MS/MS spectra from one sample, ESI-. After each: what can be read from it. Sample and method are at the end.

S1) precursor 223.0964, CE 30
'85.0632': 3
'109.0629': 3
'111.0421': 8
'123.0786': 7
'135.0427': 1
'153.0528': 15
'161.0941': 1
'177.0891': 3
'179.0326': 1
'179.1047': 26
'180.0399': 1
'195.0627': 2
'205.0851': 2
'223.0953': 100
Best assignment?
Ion formula C12H15O4-; adduct and structure open. This scan alone may not settle the call.

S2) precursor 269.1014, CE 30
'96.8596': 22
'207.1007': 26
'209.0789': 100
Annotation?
Ion formula C13H17O6-; adduct and structure open. Confidence 0.92.
Peak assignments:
- m/z 207.1007 C12H15O3- (CH2O3 lost)
- m/z 209.0789 C11H13O4- (C2H4O2 lost)

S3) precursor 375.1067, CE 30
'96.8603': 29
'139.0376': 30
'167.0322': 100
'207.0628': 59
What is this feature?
Likely formula C19H20O8 ([M-H]-, ion C19H19O8-). Confidence 0.80.
Peak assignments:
- m/z 139.0376 C7H7O3-
- m/z 167.0322 C8H7O4-
- m/z 207.0628 C11H11O4-
